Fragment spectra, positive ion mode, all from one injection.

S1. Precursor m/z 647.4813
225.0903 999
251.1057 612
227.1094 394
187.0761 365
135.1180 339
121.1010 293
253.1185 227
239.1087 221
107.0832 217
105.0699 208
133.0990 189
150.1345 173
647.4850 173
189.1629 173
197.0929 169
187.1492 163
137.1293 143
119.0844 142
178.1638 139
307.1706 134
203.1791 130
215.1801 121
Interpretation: By mass alone: 121.1010 C9H13+, 105.0699 C8H9+. No formula scored well. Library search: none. Observed at 10.4 min.

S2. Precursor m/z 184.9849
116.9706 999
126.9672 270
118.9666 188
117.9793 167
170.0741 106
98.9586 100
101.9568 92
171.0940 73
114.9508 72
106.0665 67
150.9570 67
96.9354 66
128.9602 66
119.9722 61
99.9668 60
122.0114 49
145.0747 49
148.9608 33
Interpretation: Reads as inorganic or metal-containing ion. (p = 0.80). Observed at 10.2 min.

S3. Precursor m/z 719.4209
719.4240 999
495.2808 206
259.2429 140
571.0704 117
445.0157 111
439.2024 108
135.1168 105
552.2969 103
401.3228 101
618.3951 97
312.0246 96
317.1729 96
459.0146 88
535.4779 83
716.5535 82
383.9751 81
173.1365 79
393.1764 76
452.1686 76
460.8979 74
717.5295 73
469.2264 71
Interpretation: By mass alone: 135.1168 C10H15+. No formula scored well. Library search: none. Observed at 10.5 min.

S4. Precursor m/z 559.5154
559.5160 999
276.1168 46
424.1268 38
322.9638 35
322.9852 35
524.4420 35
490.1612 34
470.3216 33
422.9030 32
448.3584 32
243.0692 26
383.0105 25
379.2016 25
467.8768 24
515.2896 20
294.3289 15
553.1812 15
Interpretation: Ion formula C34H68N2NaO2+; adduct and structure open. This ion alone may not settle the call. Observed at 10.4 min.

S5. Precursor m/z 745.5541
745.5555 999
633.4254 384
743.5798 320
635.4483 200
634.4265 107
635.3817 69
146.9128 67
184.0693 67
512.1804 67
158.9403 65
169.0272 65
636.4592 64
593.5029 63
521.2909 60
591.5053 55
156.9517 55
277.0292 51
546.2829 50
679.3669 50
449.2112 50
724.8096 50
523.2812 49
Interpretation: Ion formula probably C45H77O8+. This scan alone may not settle the call. Observed at 11.1 min.

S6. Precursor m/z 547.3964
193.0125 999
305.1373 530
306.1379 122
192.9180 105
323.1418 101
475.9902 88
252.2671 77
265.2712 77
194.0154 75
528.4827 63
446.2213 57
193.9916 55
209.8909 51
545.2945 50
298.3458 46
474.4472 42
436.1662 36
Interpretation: C33H55O6+; most likely C33H54O6 as [M+H]+. No structure assigned. Likely class: Benzene and substituted derivatives. This scan alone may not settle the call. (p = 0.87). Observed at 9.9 min.
Peaks:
193.0125 C9H5O5+
305.1373 C17H21O5+
Ranked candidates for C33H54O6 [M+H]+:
trioctyl benzene-1,2,4-tricarboxylate, CCCCCCCCOC(=O)c1ccc(C(=O)OCCCCCCCC)c(C(=O)OCCCCCCCC)c1, p=30%
Tris(2-ethylhexyl)trimellitate, CCCCC(CC)COC(=O)c1ccc(C(=O)OCC(CC)CCCC)c(C(=O)OCC(CC)CCCC)c1, p=23%
CCCCCC(C)COC(=O)c1ccc(C(=O)OCCC(C)CCCC)c(C(=O)OCCCCC(C)CC)c1, p=3%
other, p=44%

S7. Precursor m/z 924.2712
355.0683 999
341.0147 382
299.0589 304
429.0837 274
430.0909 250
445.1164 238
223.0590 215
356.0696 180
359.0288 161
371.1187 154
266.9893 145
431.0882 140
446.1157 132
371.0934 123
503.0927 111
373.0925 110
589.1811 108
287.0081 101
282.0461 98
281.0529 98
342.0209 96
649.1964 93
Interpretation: Reads as siloxane background ion. This scan alone may not settle the call. (p = 0.93). Observed at 10.0 min.

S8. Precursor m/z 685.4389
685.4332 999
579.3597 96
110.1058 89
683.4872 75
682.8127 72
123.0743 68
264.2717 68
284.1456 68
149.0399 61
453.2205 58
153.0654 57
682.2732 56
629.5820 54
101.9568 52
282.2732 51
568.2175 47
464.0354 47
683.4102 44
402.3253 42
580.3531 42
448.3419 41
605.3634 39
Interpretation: Ion formula C42H63NaO4P+; adduct and structure open. This ion alone may not settle the call. Observed at 10.3 min.

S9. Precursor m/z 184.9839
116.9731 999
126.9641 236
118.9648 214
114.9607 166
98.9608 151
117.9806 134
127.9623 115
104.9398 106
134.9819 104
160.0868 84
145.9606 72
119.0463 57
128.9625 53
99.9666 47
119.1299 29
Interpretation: Reads as inorganic or metal-containing ion. (p = 0.80). Observed at 11.1 min.

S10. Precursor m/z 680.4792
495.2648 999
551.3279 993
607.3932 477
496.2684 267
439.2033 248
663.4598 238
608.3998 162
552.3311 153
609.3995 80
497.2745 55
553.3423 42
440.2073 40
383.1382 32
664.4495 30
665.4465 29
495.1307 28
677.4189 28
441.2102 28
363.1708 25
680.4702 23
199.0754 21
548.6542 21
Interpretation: Likely Tris(2,4-di-tert-butylphenyl)phosphate, CC(C)(C)c1ccc(OP(=O)(Oc2ccc(C(C)(C)C)cc2C(C)(C)C)Oc2ccc(C(C)(C)C)cc2C(C)(C)C)c(C(C)(C)C)c1 (C42H63O4P, [M+NH4]+). Likely class: Organic phosphoric acids and derivatives. (p = 0.79). Observed at 10.4 min.
Peaks:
439.2033 C26H32O4P+
495.2648 C30H40O4P+
551.3279 C34H48O4P+
553.3423 C34H50O4P+
607.3932 C38H56O4P+ (loss of C4H11N)
Ranked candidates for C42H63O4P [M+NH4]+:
Tris(2,4-di-tert-butylphenyl)phosphate, CC(C)(C)c1ccc(OP(=O)(Oc2ccc(C(C)(C)C)cc2C(C)(C)C)Oc2ccc(C(C)(C)C)cc2C(C)(C)C)c(C(C)(C)C)c1, p=79%
other, p=21%

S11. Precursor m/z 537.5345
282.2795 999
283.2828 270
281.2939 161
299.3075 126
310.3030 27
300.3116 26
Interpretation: Tentatively N-[2-(hexadecanoylamino)ethyl]hexadecanamide, CCCCCCCCCCCCCCCC(=O)NCCNC(=O)CCCCCCCCCCCCCCC or a related isomer (C34H68N2O2, [M+H]+). Likely class: Fatty Acyls. (p = 0.68). Observed at 10.5 min.
Peaks:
281.2939 C18H37N2+
282.2795 C18H36NO+
299.3075 C18H39N2O+
Ranked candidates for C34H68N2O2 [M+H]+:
N-[2-(hexadecanoylamino)ethyl]hexadecanamide, CCCCCCCCCCCCCCCC(=O)NCCNC(=O)CCCCCCCCCCCCCCC, p=68%
other, p=32%

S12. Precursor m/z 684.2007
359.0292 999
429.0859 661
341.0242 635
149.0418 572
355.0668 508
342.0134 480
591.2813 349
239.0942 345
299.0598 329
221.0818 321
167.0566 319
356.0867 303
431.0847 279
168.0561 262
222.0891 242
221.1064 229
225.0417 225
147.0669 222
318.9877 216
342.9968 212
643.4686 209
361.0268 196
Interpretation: Reads as siloxane background ion. This scan alone may not settle the call. (p = 0.93). Observed at 10.8 min.

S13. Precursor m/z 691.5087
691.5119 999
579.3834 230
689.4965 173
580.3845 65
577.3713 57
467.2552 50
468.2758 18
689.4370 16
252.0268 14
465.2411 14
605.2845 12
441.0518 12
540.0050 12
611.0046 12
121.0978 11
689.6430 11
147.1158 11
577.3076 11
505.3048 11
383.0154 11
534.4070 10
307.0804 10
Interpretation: Ion formula probably C39H72NaO8+. This ion alone may not settle the call. Observed at 10.0 min.

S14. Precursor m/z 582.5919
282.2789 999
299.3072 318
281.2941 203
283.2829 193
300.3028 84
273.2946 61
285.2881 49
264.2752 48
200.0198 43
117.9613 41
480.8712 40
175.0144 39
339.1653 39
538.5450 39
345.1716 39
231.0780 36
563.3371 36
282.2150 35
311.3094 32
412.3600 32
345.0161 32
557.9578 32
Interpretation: Tentatively N-[2-(hexadecanoylamino)ethyl]octadecanamide, CCCCCCCCCCCCCCCCCC(=O)NCCNC(=O)CCCCCCCCCCCCCCC or a related isomer (C36H72N2O2, [M+NH4]+). This scan alone may not settle the call. (p = 0.67). Observed at 10.4 min.
Peaks:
281.2941 C18H37N2+
282.2789 C18H36NO+
299.3072 C18H39N2O+
Ranked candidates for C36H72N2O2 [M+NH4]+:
N-[2-(hexadecanoylamino)ethyl]octadecanamide, CCCCCCCCCCCCCCCCCC(=O)NCCNC(=O)CCCCCCCCCCCCCCC, p=67%
other, p=33%

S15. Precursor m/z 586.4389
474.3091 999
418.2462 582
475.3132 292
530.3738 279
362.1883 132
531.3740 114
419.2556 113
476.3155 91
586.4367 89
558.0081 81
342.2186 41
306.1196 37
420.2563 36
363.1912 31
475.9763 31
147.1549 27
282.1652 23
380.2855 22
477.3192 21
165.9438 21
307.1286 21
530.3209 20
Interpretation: C36H61NO3P+; most likely C36H60NO3P as [M+H]+. No structure assigned. Likely class: Benzene and substituted derivatives. (p = 0.81). Observed at 9.8 min.
Peaks:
342.2186 C18H33NO3P+
362.1883 C20H29NO3P+
418.2462 C24H37NO3P+
474.3091 C28H45NO3P+
530.3738 C32H53NO3P+ (loss of C4H8)
586.4367 precursor
Ranked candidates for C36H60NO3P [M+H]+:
CCCCN(CCCC)P(=O)(Oc1ccc(C(C)(C)C)cc1C(C)(C)C)Oc1ccc(C(C)(C)C)cc1C(C)(C)C (in silico), p=11%
CC(C)(C)c1cc(C(C)(C)C)c(OP(N)(=O)Oc2c(C(C)(C)C)cc(C(C)(C)C)cc2C(C)(C)C)c(C(C)(C)C)c1 (in silico), p=3%
other, p=86%

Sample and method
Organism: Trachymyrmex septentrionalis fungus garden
MS platform: maXis
Run details: material: fungus garden; extract: DCM:MeOH 2:1; method: C18 UHPLC, maXis Q-TOF ESI
Study: 20180213 NSF FGA metadata MassIVE
Keywords: Fungus-growing Ants, Trachymyrmex septentrionalis
MassIVE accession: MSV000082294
